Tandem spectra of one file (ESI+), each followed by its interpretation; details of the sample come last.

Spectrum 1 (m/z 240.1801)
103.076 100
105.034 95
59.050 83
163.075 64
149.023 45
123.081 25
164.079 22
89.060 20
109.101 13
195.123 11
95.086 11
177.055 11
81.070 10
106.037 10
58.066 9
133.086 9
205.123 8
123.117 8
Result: [M+NH4]+ of C10H22O5, probably Tetraglyme, COCCOCCOCCOCCOC. Likely class: Organooxygen compounds. (p = 0.77). Retention 505 s.
Candidates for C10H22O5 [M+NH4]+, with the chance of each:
  Tetraglyme, COCCOCCOCCOCCOC 0.77
  not listed 0.23
Fragment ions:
  59.050: C3H7O+
  81.070: C6H9+
  89.060: C4H9O2+ (*COCCOC)
  95.086: C7H11+
  103.076: C5H11O2+ (*CCOCCOC)
  109.101: C8H13+
  123.081: C8H11O+
  123.117: C9H15+
  195.123: C8H19O5+ loss of C2H7N

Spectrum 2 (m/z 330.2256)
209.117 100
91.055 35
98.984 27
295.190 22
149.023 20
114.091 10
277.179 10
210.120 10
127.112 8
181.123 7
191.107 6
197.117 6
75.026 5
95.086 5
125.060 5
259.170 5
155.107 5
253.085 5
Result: C17H32NO5+; most likely C17H28O5 as [M+NH4]+. No structure assigned. Much of the strong signal is not assigned to this ion. Retention 495 s.

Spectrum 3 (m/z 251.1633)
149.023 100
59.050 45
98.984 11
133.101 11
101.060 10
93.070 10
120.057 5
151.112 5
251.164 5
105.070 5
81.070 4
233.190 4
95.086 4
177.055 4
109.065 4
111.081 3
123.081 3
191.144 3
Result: C15H23O3+; most likely C15H22O3 as [M+H]+. No structure assigned. Much of the strong signal is not assigned to this ion. Retention 500 s.

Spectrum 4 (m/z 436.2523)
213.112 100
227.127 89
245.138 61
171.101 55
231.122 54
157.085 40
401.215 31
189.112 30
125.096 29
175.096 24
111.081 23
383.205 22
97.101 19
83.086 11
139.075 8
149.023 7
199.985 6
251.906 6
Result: Best ion formula, uncertain: C20H38NO9+. Retention 501 s.
Fragment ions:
  83.086: C6H11+
  97.101: C7H13+
  111.081: C7H11O+
  125.096: C8H13O+
  139.075: C8H11O2+
  149.023: C8H5O3+
  157.085: C8H13O3+
  171.101: C9H15O3+
  175.096: C8H15O4+
  189.112: C9H17O4+
  213.112: C11H17O4+
  227.127: C12H19O4+
  231.122: C11H19O5+
  245.138: C12H21O5+
  383.205: C20H31O7+ loss of 2 H2O + NH3
  401.215: C20H33O8+ loss of H2O + NH3

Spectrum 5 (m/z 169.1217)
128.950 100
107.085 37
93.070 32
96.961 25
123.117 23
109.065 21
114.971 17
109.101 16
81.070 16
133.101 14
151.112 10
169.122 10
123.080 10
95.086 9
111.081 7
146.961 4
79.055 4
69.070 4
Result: C10H17O2+; most likely C10H16O2 as [M+H]+. No structure assigned. (p = 0.95). Retention 499 s.
Fragment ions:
  81.070: C6H9+ loss of C4H8O2
  93.070: C7H9+ loss of C3H8O2
  95.086: C7H11+ loss of C3H6O2
  107.085: C8H11+ loss of C2H6O2
  109.065: C7H9O+ loss of C3H8O
  109.101: C8H13+ loss of C2H4O2
  111.081: C7H11O+ loss of C3H6O
  123.080: C8H11O+ loss of C2H6O
  123.117: C9H15+ loss of CH2O2
  133.101: C10H13+ loss of 2 H2O
  151.112: C10H15O+ loss of H2O
  169.122: precursor

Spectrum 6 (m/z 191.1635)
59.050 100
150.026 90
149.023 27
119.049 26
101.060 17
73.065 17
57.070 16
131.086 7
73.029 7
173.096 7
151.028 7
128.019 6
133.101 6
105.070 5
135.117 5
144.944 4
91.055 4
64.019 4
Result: Best ion formula, uncertain: C10H23O3+. (p = 0.52). Retention 508 s.
Candidates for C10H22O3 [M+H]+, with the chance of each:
  1-(1-butoxypropan-2-yloxy)propan-2-ol, CCCCOCC(C)OCC(C)O 0.27
  not listed 0.73
Fragment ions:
  57.070: C4H9+
  59.050: C3H7O+
  73.029: C3H5O2+
  73.065: C4H9O+
  101.060: C5H9O2+ loss of C5H14O

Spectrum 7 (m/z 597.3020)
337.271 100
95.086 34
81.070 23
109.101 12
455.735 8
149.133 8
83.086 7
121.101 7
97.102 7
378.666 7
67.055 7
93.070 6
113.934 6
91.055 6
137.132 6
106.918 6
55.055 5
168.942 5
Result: Probably LPI 18:2, C27H49O12P, as [M+H]+. (p = 0.82). Retention 505 s.
Fragment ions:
  55.055: C4H7+
  67.055: C5H7+
  81.070: C6H9+
  83.086: C6H11+
  91.055: C7H7+
  93.070: C7H9+
  95.086: C7H11+
  97.102: C7H13+
  109.101: C8H13+
  121.101: C9H13+
  137.132: C10H17+
  149.133: C11H17+
  337.271: C21H37O3+

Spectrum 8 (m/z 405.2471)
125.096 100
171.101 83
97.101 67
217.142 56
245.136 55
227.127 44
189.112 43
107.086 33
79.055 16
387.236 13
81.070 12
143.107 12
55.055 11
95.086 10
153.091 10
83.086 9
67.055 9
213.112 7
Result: Best ion formula, uncertain: C20H37O8+. Retention 501 s.
Fragment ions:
  55.055: C4H7+
  67.055: C5H7+
  79.055: C6H7+
  81.070: C6H9+
  83.086: C6H11+
  95.086: C7H11+
  97.101: C7H13+
  107.086: C8H11+
  125.096: C8H13O+
  143.107: C8H15O2+
  153.091: C9H13O2+
  171.101: C9H15O3+
  189.112: C9H17O4+
  213.112: C11H17O4+
  217.142: C11H21O4+
  227.127: C12H19O4+
  387.236: C20H35O7+ loss of H2O

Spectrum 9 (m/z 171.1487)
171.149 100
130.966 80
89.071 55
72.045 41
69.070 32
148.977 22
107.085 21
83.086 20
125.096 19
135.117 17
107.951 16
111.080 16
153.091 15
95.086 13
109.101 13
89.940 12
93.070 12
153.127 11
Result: The ion is C9H19N2O+. (p = 0.96). Retention 494 s.
Fragment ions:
  69.070: C5H9+
  72.045: C3H6NO+ loss of C6H13N
  83.086: C6H11+ loss of C3H8N2O
  89.071: C3H9N2O+ loss of C6H10
  93.070: C7H9+ loss of C2H10N2O
  95.086: C7H11+ loss of C2H8N2O
  107.085: C8H11+ loss of CH8N2O
  109.101: C8H13+ loss of CH6N2O
  111.080: C7H11O+ loss of C2H8N2
  125.096: C8H13O+ loss of CH6N2
  171.149: precursor

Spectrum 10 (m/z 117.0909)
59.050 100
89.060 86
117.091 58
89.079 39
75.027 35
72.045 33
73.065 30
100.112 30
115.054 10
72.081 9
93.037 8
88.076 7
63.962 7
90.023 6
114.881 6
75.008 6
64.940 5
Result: Best ion formula, uncertain: C6H13O2+. (p = 0.76). Retention 500 s.
Fragment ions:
  59.050: C3H7O+ loss of C3H6O
  73.065: C4H9O+ loss of C2H4O
  89.060: C4H9O2+ loss of C2H4
  117.091: precursor

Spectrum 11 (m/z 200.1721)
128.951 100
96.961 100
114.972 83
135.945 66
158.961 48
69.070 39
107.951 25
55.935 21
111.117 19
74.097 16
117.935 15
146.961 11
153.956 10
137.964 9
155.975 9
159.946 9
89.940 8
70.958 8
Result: Best ion formula, uncertain: C12H23O2+. What was isolated is the M+1 isotope of that ion. Retention 504 s.

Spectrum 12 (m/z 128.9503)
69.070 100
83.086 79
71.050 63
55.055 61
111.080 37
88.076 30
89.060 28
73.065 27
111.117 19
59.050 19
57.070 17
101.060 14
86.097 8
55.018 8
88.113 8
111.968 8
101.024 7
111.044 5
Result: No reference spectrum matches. No formula scored well. Retention 498 s.

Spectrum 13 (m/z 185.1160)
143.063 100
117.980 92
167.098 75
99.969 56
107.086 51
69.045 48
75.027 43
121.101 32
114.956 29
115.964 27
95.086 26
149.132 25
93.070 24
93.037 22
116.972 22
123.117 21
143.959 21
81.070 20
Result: C10H17O3+; most likely C10H16O3 as [M+H]+. No structure assigned. Much of the strong signal is not assigned to this ion. Retention 507 s.

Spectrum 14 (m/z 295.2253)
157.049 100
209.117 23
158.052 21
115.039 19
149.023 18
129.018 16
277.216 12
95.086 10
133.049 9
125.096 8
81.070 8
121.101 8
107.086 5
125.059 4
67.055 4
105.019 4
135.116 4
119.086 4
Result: The ion is C18H31O3+. A better scan would help confirm this. Much of the strong signal is not assigned to this ion. Retention 499 s.

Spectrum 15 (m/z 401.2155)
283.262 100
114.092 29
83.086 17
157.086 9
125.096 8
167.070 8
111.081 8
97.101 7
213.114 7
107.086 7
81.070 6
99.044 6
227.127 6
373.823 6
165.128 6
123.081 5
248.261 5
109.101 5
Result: The ion is C20H33O8+. A better scan would help confirm this. Much of the strong signal is not assigned to this ion. Retention 501 s.

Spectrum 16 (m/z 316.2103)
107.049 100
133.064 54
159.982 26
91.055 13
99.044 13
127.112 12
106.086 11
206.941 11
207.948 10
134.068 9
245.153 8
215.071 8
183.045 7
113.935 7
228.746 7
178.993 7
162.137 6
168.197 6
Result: Best ion formula, uncertain: C16H30NO5+. (p = 0.58). Retention 497 s.
Fragment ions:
  91.055: C7H7+
  99.044: C5H7O2+
  107.049: C7H7O+
  127.112: C8H15O+
  133.064: C9H9O+
  245.153: C16H21O2+ loss of H9NO3

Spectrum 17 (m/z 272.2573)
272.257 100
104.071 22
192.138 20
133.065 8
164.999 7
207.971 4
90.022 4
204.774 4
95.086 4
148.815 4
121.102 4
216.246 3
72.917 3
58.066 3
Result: Tentatively 2-(Dodecyldimethylammonio)acetate, CCCCCCCCCCCC[N+](C)(C)CC(=O)[O-] or a related isomer (C16H33NO2, [M+H]+). Retention 508 s.

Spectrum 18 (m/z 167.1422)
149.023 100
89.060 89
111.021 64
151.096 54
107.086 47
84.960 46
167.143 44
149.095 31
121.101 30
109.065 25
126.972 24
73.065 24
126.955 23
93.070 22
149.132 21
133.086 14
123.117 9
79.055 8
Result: Best ion formula, uncertain: C11H19O+. This ion alone may not settle the call. Much of the strong signal is not assigned to this ion. Retention 511 s.

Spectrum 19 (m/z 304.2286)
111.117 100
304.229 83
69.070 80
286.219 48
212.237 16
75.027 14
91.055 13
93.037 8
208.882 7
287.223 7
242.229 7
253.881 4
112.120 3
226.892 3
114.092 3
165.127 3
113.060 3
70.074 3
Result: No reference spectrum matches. Candidate ion formulas, none certain: C16H34NO2S+ (74% of fragment height). Neutral losses: H2O to 286.219. By mass alone: 111.117 C8H15+, 91.055 C7H7+, 69.070 C5H9+. Retention 503 s.

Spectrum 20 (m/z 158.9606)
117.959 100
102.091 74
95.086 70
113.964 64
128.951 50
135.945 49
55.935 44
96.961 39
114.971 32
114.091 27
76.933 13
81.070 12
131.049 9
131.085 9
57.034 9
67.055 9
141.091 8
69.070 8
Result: Likely iron adduct ion: FeC3H5NO3+. (p = 0.97). Retention 509 s.

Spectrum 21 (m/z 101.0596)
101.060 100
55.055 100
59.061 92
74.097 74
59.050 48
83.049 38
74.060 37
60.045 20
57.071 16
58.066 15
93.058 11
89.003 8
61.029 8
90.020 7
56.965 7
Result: Likely 5-valerolactone, O=C1CCCCO1 or a close isomer (C5H8O2, [M+H]+). Retention 508 s.

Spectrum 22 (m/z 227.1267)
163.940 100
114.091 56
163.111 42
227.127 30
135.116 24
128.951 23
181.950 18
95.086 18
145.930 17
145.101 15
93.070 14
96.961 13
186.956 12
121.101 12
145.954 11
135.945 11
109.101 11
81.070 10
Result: Best ion formula, uncertain: C12H19O4+. Possibly formed in the source. Much of the strong signal is not assigned to this ion. Retention 500 s.

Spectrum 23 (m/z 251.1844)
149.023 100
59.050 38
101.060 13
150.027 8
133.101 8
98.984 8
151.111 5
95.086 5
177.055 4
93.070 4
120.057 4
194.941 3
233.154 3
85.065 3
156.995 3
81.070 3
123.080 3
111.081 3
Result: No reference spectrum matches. No formula scored well. By mass alone: 133.101 C10H13+, 59.050 C3H7O+. Retention 504 s.

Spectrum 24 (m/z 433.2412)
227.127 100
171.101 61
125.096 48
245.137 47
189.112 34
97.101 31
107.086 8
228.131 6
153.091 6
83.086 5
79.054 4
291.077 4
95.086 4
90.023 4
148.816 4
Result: Best ion formula, uncertain: C21H37O9+. Retention 510 s.
Fragment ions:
  79.054: C6H7+
  83.086: C6H11+
  95.086: C7H11+
  97.101: C7H13+
  107.086: C8H11+
  125.096: C8H13O+
  153.091: C9H13O2+
  171.101: C9H15O3+
  189.112: C9H17O4+
  227.127: C12H19O4+
  245.137: C12H21O5+

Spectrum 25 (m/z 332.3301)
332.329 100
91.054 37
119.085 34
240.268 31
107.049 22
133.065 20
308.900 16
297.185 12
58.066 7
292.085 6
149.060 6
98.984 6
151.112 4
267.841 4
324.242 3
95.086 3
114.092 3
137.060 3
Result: Tentatively Benzyl-dimethyl-tetradecylammonium, CCCCCCCCCCCCCC[N+](C)(C)Cc1ccccc1 or a related isomer (C23H42N, [M]+). Likely class: Benzene and substituted derivatives. (p = 0.65). Retention 506 s.
Candidates, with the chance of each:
  Benzyl-dimethyl-tetradecylammonium, CCCCCCCCCCCCCC[N+](C)(C)Cc1ccccc1 as [M]+ 0.43
  Piptamine(antibiotic), CCCCCCCCCCCCCCCN(C)Cc1ccccc1 as [M+H]+ 0.04
  not listed 0.53
Fragment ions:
  58.066: C3H8N+
  91.054: C7H7+
  95.086: C7H11+
  119.085: C9H11+
  240.268: C16H34N+ loss of C7H8
  332.329: precursor

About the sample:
Organisms in the study include: Bacteria, Fungi
Acquired on: Q Exactive Plus
Study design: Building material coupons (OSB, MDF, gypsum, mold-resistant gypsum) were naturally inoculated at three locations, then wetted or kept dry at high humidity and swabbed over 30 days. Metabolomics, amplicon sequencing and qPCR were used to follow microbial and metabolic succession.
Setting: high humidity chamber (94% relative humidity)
Material: building material coupon swab
Title: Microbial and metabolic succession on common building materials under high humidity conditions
